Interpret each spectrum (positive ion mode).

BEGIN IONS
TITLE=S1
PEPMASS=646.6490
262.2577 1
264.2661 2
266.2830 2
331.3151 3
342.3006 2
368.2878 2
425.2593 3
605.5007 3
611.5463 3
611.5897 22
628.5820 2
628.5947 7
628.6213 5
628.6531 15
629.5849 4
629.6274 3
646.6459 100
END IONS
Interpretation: Likely inorganic or metal-containing ion. Confidence 0.65. RT 8.9 min.

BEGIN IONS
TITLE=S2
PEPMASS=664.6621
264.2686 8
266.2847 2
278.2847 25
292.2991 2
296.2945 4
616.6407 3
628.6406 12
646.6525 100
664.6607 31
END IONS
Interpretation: The ion is C43H86NO3+. RT 9.1 min.

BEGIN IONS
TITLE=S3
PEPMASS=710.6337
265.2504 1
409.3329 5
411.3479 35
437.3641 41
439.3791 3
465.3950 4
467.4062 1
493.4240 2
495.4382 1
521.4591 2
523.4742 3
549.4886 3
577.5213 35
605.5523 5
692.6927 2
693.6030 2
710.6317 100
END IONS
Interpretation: The ion is C43H84NO6+. Likely class: Glycerolipids. Confidence 1.00. RT 9.3 min.
Fragment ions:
  411.3479 C25H47O4+
  439.3791 C27H51O4+
  465.3950 C29H53O4+
  493.4240 C31H57O4+
  549.4886 C35H65O4+
  577.5213 C40H67NO+•
  693.6030 C43H81O6+ loss of NH3
  710.6317 C43H84NO6+ precursor

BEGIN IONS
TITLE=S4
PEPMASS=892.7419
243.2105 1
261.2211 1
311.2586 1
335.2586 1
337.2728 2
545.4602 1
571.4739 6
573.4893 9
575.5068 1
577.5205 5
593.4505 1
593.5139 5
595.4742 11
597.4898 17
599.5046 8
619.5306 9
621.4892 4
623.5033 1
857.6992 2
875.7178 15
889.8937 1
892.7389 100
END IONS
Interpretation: The ion is C57H98NO6+. Likely class: Glycerolipids. Confidence 0.99. RT 9.7 min.
Fragment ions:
  243.2105 C18H27+
  261.2211 C18H29O+
  311.2586 C19H35O3+
  335.2586 C21H35O3+
  337.2728 C21H37O3+
  593.5139 C37H69O5+
  621.4892 C41H65O4+
  623.5033 C41H67O4+
  857.6992 C57H93O5+ loss of H2O + NH3
  892.7389 C57H98NO6+ precursor

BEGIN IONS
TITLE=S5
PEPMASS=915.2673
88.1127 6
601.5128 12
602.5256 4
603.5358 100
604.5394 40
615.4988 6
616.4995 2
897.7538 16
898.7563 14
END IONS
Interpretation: Likely siloxane background ion. A better scan would help confirm this. Confidence 0.93. RT 10.0 min.

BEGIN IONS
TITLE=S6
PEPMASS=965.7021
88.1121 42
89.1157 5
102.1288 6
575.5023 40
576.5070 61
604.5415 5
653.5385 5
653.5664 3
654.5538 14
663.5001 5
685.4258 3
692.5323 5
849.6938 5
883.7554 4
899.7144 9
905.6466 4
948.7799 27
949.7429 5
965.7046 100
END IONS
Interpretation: Best ion formula, uncertain: C61H98KO6+. RT 10.0 min.
Fragment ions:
  575.5023 C37H67O4+
  576.5070 C37H68O4+•
  653.5385 C45H74K+
  654.5538 C43H74O4+•
  663.5001 C43H67O5+
  849.6938 C55H93O6+
  899.7144 C59H95O6+ loss of C2H3K
  965.7046 C61H98KO6+ precursor

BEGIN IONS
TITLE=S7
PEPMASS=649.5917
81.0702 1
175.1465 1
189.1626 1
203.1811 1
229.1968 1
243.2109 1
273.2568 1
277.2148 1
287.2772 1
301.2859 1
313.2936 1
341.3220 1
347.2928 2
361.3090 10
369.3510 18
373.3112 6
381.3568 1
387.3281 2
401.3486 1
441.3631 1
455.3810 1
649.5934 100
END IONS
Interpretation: A weak lead: CE 18:2, C45H76O2, [M+H]+. Confidence 0.56. RT 10.7 min.
Fragment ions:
  81.0702 C6H9+
  189.1626 C14H21+
  243.2109 C18H27+
  273.2568 C20H33+
  347.2928 C23H39O2+
  361.3090 C24H41O2+
  369.3510 C27H45+
  373.3112 C25H41O2+
  649.5934 C45H77O2+ precursor

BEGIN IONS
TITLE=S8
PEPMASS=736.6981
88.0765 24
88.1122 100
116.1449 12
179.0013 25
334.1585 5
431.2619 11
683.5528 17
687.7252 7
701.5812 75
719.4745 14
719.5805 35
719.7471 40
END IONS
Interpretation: Best ion formula, uncertain: C50H90NO2+. A better scan would help confirm this. RT 10.7 min.

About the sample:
Run type: pooled QC
Method: positive mode QTOF
Study: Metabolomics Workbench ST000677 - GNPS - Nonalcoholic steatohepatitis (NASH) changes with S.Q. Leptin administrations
